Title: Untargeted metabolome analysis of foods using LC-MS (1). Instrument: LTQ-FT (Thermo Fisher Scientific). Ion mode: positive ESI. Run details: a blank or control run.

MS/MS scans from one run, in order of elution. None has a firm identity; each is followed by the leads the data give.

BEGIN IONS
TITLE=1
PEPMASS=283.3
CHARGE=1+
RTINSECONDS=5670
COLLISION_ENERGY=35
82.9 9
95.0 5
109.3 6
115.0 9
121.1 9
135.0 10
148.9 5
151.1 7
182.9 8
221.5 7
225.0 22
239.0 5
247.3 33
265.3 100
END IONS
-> Ion formula probably C18H35O2+. A better scan would help confirm this.

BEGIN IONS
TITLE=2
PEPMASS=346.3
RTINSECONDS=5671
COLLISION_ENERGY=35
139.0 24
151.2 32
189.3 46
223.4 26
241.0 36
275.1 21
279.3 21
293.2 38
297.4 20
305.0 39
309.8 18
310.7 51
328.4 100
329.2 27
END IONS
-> Ion formula probably C18H36NO5+. This spectrum alone may not be enough to confirm it.

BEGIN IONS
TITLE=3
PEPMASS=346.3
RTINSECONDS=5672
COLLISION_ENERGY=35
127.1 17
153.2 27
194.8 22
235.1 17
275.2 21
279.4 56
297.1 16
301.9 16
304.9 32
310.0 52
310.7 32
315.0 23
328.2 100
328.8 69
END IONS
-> Ion formula probably C18H36NO5+. This spectrum alone may not be enough to confirm it.

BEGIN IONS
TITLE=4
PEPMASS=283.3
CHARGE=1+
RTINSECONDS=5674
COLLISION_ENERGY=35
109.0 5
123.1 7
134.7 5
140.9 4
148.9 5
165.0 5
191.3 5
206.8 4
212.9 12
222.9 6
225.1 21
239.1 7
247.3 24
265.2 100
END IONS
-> Ion formula probably C18H35O2+. A better scan would help confirm this.

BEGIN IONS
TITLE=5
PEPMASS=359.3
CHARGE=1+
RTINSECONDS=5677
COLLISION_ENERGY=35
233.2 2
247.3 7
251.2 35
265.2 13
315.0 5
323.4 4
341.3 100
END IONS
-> Ion formula probably C23H35O3+. This spectrum alone may not be enough to confirm it.

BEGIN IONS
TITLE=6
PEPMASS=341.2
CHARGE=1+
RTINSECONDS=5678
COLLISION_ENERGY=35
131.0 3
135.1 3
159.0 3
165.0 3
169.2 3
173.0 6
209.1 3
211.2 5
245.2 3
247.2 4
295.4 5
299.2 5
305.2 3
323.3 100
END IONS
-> Ion formula probably C23H33O2+. This spectrum alone may not be enough to confirm it.

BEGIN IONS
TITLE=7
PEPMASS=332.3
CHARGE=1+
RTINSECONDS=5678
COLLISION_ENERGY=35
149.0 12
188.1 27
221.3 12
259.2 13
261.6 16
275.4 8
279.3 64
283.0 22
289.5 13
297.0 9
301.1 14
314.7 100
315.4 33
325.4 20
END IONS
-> Ion formula probably C18H38NO4+. This spectrum alone may not be enough to confirm it.

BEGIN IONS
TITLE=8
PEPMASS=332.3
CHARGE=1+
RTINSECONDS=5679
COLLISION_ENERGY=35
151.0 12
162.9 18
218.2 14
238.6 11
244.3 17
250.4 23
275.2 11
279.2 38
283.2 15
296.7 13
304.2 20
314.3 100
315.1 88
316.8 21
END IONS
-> Ion formula probably C18H38NO4+. This spectrum alone may not be enough to confirm it.

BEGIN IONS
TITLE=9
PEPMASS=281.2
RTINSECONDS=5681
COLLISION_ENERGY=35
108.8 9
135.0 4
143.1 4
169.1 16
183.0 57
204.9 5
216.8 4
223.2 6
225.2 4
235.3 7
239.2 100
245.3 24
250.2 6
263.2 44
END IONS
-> Ion formula probably C18H33O2+. This spectrum alone may not be enough to confirm it.

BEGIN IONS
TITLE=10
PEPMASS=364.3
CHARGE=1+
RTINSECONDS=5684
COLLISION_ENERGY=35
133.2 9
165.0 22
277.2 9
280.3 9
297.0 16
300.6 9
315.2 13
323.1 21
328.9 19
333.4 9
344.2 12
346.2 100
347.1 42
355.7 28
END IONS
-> Ion formula probably C18H38NO6+. This spectrum alone may not be enough to confirm it.

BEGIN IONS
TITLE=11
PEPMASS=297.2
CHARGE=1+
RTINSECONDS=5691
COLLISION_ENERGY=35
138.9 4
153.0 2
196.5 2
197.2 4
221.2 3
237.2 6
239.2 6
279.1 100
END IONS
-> Composition C18H33O3+; not identified further. A better scan would help confirm this.

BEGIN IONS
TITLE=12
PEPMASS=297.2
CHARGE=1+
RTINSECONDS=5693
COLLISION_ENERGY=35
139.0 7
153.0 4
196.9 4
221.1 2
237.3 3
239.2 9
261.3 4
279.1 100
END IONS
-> Composition C18H33O3+; not identified further. A better scan would help confirm this.

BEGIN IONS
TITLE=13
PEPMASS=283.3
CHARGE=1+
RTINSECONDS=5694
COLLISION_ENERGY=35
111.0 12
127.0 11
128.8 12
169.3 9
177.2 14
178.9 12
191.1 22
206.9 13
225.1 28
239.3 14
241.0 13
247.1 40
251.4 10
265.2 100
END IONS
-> Ion formula probably C18H35O2+. This spectrum alone may not be enough to confirm it.

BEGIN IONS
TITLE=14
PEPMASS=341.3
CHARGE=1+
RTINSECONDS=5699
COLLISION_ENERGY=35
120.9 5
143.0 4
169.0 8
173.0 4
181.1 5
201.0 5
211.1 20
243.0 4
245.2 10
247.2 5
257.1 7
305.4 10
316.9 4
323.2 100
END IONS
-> Ion formula probably C23H33O2+. This spectrum alone may not be enough to confirm it.

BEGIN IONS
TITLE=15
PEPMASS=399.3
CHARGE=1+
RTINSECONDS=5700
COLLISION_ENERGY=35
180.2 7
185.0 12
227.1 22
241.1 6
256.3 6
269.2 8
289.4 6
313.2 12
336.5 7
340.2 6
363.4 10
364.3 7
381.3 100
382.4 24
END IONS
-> Ion formula probably C25H35O4+. This spectrum alone may not be enough to confirm it.

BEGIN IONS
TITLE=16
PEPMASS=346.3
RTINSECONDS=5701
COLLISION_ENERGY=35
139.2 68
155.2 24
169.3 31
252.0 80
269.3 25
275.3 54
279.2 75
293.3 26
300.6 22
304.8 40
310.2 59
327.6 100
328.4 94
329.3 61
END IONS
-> Ion formula probably C18H36NO5+. This spectrum alone may not be enough to confirm it.

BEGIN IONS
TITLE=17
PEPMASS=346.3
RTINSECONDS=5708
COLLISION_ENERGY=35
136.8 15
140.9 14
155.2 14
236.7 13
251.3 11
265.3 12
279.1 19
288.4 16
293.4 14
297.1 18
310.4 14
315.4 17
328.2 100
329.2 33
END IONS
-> Ion formula probably C18H36NO5+. This spectrum alone may not be enough to confirm it.

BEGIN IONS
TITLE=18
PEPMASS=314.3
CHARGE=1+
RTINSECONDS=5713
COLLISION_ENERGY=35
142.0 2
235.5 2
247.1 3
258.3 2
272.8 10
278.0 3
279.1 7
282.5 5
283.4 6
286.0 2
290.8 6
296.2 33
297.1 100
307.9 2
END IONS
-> Ion formula probably C18H36NO3+. This spectrum alone may not be enough to confirm it.

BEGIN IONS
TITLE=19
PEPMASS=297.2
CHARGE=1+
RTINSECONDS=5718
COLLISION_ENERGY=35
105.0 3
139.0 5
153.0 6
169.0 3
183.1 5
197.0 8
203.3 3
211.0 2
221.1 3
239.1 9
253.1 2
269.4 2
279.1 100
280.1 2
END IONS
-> Ion formula probably C18H33O3+. This spectrum alone may not be enough to confirm it.

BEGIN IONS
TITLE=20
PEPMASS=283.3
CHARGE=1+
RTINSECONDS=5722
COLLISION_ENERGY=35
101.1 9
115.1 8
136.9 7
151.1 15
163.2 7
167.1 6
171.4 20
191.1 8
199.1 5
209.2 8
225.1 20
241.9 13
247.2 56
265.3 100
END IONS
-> Ion formula probably C18H35O2+. A better scan would help confirm this.

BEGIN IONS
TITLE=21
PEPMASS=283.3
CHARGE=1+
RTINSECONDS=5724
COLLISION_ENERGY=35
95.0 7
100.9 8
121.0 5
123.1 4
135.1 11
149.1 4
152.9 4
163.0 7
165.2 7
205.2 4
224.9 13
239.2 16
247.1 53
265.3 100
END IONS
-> Ion formula probably C18H35O2+. A better scan would help confirm this.

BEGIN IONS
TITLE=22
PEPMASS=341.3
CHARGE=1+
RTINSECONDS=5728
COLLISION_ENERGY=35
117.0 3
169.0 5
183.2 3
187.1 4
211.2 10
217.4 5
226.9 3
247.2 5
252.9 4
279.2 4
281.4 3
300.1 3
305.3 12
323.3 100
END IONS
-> Ion formula probably C23H33O2+. This spectrum alone may not be enough to confirm it.

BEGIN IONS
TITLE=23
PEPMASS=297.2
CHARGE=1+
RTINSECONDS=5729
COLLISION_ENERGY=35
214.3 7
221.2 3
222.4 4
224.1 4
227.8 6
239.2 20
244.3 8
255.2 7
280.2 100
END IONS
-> Ion formula probably C18H33O3+. A better scan would help confirm this.

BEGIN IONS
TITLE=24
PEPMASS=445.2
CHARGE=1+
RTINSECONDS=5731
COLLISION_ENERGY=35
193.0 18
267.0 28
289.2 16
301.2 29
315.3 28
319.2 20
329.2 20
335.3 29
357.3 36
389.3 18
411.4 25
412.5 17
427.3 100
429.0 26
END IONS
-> Ion formula probably C25H33O7+. This spectrum alone may not be enough to confirm it.

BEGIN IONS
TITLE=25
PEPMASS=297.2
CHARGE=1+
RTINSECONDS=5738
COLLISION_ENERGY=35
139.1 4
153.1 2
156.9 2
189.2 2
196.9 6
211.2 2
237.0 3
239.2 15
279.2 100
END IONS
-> Ion formula probably C18H33O3+. A better scan would help confirm this.

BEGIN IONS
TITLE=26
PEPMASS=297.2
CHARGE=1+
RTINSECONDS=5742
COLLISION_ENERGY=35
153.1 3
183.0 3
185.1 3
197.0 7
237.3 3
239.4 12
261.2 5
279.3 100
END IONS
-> Ion formula probably C18H33O3+. A better scan would help confirm this.

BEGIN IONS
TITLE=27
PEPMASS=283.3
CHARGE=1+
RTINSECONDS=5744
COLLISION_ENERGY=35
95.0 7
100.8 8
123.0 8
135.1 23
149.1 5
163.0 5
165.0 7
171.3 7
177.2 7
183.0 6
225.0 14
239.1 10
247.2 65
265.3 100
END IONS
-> Ion formula probably C18H35O2+. A better scan would help confirm this.

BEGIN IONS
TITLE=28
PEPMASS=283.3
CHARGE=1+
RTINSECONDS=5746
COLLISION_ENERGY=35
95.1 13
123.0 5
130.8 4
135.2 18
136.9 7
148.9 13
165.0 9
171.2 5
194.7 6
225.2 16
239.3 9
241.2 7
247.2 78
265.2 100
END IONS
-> Ion formula probably C18H35O2+. A better scan would help confirm this.

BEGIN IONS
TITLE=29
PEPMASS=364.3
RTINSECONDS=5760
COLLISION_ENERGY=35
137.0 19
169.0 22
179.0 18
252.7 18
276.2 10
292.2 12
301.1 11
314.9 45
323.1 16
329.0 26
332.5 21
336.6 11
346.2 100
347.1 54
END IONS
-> Ion formula probably C18H38NO6+. This spectrum alone may not be enough to confirm it.
